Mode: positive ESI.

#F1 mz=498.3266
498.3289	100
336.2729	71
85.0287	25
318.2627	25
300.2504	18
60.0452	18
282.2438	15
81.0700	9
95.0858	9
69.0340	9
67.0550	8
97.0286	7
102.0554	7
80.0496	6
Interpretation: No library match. No formula scored well. Losses from the precursor: C6H12O6 to 318.2627. Small ions: 102.0554 C4H8NO2+, 97.0286 C5H5O2+, 95.0858 C7H11+, 85.0287 C4H5O2+, 81.0700 C6H9+, 80.0496 C5H6N+, 69.0340 C4H5O+, 67.0550 C5H7+.

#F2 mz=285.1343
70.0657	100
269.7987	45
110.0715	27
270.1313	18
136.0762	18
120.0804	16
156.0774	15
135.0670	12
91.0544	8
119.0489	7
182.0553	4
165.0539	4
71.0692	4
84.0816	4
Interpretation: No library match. No formula scored well. Small ions: 136.0762 C8H10NO+, 120.0804 C8H10N+, 110.0715 C5H8N3+, 91.0544 C7H7+, 70.0657 C4H8N+.

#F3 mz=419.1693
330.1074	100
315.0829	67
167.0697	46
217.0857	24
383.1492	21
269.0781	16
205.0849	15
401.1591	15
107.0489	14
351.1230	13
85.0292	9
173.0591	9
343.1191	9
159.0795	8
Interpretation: Composition C22H27O8+; not identified further.

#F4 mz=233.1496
169.1326	100
88.1126	84	C5H14N+
216.1215	63
233.1480	35	C10H21N2O4+ (precursor)
146.0441	34	C5H8NO4+
82.0293	31	C4H4NO+
71.0863	28	C5H11+
215.1394	26	C10H19N2O3+
74.0244	25	C2H4NO2+
118.0500	8	C4H8NO3+
100.0399	8	C4H6NO2+
198.1121	6	C10H16NO3+
72.0452	5	C3H6NO+
86.0965	5	C5H12N+
Interpretation: C10H21N2O4+; most likely C10H20N2O4 as [M+H]+. No structure assigned.
Chance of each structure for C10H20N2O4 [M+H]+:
CCC(C)CNC(=O)C(O)CC(N)C(=O)O 35%
other 65%

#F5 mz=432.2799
89.0599	100	C4H9O2+
133.0855	56	C6H13O3+
415.2513	32
177.1124	18	C8H17O4+
221.1396	5	C10H21O5+
87.0447	5	C4H7O2+
371.2268	3
327.2026	2
131.0702	2
283.1725	2
107.0700	2
432.2828	1	C18H42NO10+ (precursor)
265.1658	1
239.1498	1
Interpretation: [M+NH4]+ of C18H38O10, probably Nonaethylene glycol, OCCOCCOCCOCCOCCOCCOCCOCCOCCO. Likely class: Organooxygen compounds.
Chance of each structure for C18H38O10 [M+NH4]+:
Nonaethylene glycol, OCCOCCOCCOCCOCCOCCOCCOCCOCCO 88%
other 12%

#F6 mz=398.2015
85.0286	100	C4H5O2+
73.0290	93	C3H5O2+
97.0284	60	C5H5O2+
145.0500	54	C6H9O4+
133.0492	44	C5H9O4+
69.0703	38	C5H9+
163.0593	33	C6H11O5+
127.0385	31	C6H7O3+
115.0387	30	C5H7O3+
259.0804	24
57.0341	21	C3H5O+
295.1019	19	C11H19O9+
61.0292	17	C2H5O2+
55.0185	9	C3H3O+
Interpretation: [M+NH4]+ of C16H28O10; a weak lead is C=C(C)CCOC1OC(COC2OCC(O)C(O)C2O)C(O)C(O)C1O or something close to it.

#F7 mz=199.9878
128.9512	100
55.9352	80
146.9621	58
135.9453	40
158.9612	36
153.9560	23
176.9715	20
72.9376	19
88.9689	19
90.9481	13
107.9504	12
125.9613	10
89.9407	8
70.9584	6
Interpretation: Likely inorganic or metal-containing ion.

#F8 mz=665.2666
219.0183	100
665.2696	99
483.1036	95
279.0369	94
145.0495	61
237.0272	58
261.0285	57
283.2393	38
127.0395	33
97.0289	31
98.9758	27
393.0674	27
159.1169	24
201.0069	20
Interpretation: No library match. No formula scored well. Small ions: 159.1169 C12H15+, 127.0395 C6H7O3+, 97.0289 C5H5O2+.

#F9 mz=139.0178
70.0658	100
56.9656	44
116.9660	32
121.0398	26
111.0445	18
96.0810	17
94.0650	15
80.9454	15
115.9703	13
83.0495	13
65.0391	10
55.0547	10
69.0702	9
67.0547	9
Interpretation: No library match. No formula scored well. Small ions: 65.0391 C5H5+, 55.0547 C4H7+.

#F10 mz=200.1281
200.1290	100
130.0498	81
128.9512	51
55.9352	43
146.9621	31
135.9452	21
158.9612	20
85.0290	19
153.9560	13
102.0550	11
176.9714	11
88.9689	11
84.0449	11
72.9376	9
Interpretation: Tentative composition C10H18NO3+.

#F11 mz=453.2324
273.1683	100
71.0499	52	C4H7O+
67.0548	46	C5H7+
95.0855	45	C7H11+
255.1587	40	C14H23O4+
81.0705	37	C6H9+
93.0700	35	C7H9+
237.1484	35	C14H21O3+
85.0285	34	C4H5O2+
109.1013	30	C8H13+
139.1117	27	C9H15O+
121.1018	26	C9H13+
159.1175	21	C12H15+
219.1390	21	C14H19O2+
Interpretation: C20H37O11+; most likely C20H36O11 as [M+H]+. No structure assigned.

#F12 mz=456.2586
456.2601	100	C23H38NO8+ (precursor)
294.2047	79
134.0962	23	C9H12N+
206.1168	7	C12H16NO2+
222.1856	6	C14H24NO+
234.1473	5
276.1951	5	C17H26NO2+
221.1403	4
85.0287	3	C4H5O2+
69.0340	3
148.1115	2
135.1167	2
160.1122	2
204.1745	2
Interpretation: Tentative composition C23H38NO8+.

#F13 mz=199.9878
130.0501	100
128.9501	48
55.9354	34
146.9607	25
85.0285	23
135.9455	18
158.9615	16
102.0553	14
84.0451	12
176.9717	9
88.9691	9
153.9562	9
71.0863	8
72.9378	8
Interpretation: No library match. No formula scored well.

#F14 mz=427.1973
70.0657	100	C4H8N+
110.0716	25	C5H8N3+
156.0759	14
427.1966	14	C22H27N4O5+ (precursor)
120.0805	7	C8H10N+
182.0557	6	C7H8N3O3+
413.1972	5
138.1270	3
71.0692	3
115.0864	2
134.0603	2
136.0510	2
413.6967	2
84.0808	2
Interpretation: Tentative composition C22H27N4O5+.

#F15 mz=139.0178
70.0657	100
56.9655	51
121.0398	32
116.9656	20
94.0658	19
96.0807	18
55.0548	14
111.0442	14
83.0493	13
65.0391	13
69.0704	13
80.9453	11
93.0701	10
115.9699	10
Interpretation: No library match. No formula scored well. Small ions: 65.0391 C5H5+, 55.0548 C4H7+.

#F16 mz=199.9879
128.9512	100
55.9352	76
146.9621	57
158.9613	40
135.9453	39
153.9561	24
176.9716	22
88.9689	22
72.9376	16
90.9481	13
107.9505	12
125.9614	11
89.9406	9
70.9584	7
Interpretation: Likely inorganic or metal-containing ion.

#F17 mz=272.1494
182.0813	100	C9H12NO3+
167.0571	50	C8H9NO3+•
152.0338	5
166.0500	4
272.1481	2	C13H22NO5+ (precursor)
Interpretation: Tentative composition C13H22NO5+.

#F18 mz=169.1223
128.9503	100
111.0810	70	C7H11O+
146.9610	51
169.1220	42	C10H17O2+ (precursor)
123.1163	36	C9H15+
81.0706	33	C6H9+
109.1015	25	C8H13+
55.9351	18
95.0497	18	C6H7O+
67.0549	16	C5H7+
125.0962	15	C8H13O+
88.9685	13
107.0860	11	C8H11+
69.0704	10	C5H9+
Interpretation: C10H17O2+; most likely C10H16O2 as [M+H]+. No structure assigned.
Chance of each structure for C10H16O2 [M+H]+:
jasmolactone, CC=CCCC1CCCC(=O)O1 21%
other 79%

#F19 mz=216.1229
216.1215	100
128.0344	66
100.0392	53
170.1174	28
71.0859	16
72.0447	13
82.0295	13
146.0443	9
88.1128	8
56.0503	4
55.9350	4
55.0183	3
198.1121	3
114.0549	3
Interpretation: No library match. No formula scored well. Losses from the precursor: CH2O2 to 170.1174. Small ions: 128.0344 C5H6NO3+, 100.0392 C4H6NO2+, 88.1128 C5H14N+, 82.0295 C4H4NO+, 72.0447 C3H6NO+, 71.0859 C5H11+, 56.0503 C3H6N+, 55.0183 C3H3O+.

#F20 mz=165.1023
136.0762	100	C8H10NO+
148.0752	48	C9H10NO+
118.0658	40	C8H8N+
94.0657	30	C6H8N+
130.0654	22	C9H8N+
120.0807	18	C8H10N+
69.0343	12	C4H5O+
142.9666	11
91.0545	9	C7H7+
147.0434	8
123.0448	6
141.9799	6
119.0490	5	C8H7O+
57.0344	5	C3H5O+
Interpretation: [M+H]+ of C9H12N2O, probably Kynuramine, NCCC(=O)c1ccccc1N.
Chance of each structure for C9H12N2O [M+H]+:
Kynuramine, NCCC(=O)c1ccccc1N 77%
other 23%

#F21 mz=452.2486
273.1685	100
71.0499	25	C4H7O+
93.0701	20	C7H9+
95.0856	19	C7H11+
85.0285	18	C4H5O2+
237.1490	18	C14H21O3+
81.0705	17	C6H9+
67.0548	17	C5H7+
255.1587	16	C14H23O4+
79.0548	15	C6H7+
121.1018	15	C9H13+
219.1390	14	C14H19O2+
139.1116	13	C9H15O+
159.1155	11
Interpretation: C20H38NO10+; most likely C20H34O10 as [M+NH4]+. No structure assigned.

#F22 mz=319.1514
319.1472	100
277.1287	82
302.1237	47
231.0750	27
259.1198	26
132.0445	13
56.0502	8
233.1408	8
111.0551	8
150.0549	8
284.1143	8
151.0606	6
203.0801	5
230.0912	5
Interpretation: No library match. Tentative formulas, best first: C14H27N2O2S2+ (87% of fragment height). Small ions: 111.0551 C5H7N2O+, 56.0502 C3H6N+.

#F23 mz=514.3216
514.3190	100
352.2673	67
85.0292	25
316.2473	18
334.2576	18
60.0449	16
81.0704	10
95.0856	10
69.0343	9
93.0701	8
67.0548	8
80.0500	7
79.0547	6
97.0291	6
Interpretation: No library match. Tentative formulas, best first: C27H48NO6S+ (96% of fragment height). Losses from the precursor: C6H12O6 to 334.2576. Small ions: 97.0291 C5H5O2+, 95.0856 C7H11+, 93.0701 C7H9+, 85.0292 C4H5O2+, 81.0704 C6H9+, 80.0500 C5H6N+, 79.0547 C6H7+, 69.0343 C4H5O+, 67.0548 C5H7+, 60.0449 C2H6NO+.

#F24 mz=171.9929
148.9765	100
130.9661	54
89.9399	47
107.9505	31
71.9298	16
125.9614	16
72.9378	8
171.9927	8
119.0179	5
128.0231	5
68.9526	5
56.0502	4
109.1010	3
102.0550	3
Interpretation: Likely inorganic or metal-containing ion.

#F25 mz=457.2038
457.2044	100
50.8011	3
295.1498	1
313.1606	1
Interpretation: Composition C20H34NaO10+; not identified further. This ion alone may not settle the call.

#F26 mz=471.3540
471.3574	100	C24H47N4O5+ (precursor)
100.1128	76	C6H14N+
210.1484	25	C12H20NO2+
182.1533	18	C11H20NO+
55.0550	15	C4H7+
209.1639	14
83.0857	10	C6H11+
111.0439	5	C6H7O2+
128.0712	4	C6H10NO2+
228.1611	4
227.1770	3
453.3432	3
245.1856	3
140.0702	2
Interpretation: [M+H]+ of C24H46N4O5; best candidate, uncertain: NCCCCCCNC(=O)CCCCC(=O)NCCCCCCNC(=O)CCCCC(=O)O.
Chance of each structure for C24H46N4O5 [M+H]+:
NCCCCCCNC(=O)CCCCC(=O)NCCCCCCNC(=O)CCCCC(=O)O 64%
other 36%

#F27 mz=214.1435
168.1376	100	C10H18NO+
214.1432	49	C11H20NO3+ (precursor)
95.0855	12	C7H11+
142.1227	10	C8H16NO+
138.1271	8	C9H16N+
140.1428	6	C9H18N+
69.0707	5	C5H9+
56.0502	5	C3H6N+
70.0656	5	C4H8N+
82.0659	4	C5H8N+
67.0548	4
102.0552	4
96.0808	3
55.0550	3
Interpretation: C11H20NO3+; most likely C11H19NO3 as [M+H]+. No structure assigned.

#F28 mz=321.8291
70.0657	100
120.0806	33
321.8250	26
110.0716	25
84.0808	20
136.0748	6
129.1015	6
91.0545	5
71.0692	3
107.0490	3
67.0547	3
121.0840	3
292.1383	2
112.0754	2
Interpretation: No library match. No formula scored well. Small ions: 120.0806 C8H10N+, 110.0716 C5H8N3+, 91.0545 C7H7+, 84.0808 C5H10N+, 70.0657 C4H8N+.

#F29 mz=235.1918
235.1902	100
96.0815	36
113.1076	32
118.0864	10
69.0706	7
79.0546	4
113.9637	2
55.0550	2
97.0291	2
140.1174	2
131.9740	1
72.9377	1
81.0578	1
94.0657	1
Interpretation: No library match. Tentative formulas, best first: C13H23N4+ (67% of fragment height). The first would be C13H22N4 as [M+H]+. If C13H23N4+: assigned ions: 140.1174 C7H14N3+, 113.1076 C6H13N2+, 96.0815 C6H10N+, 79.0546 C6H7+, 69.0706 C5H9+, 55.0550 C4H7+.
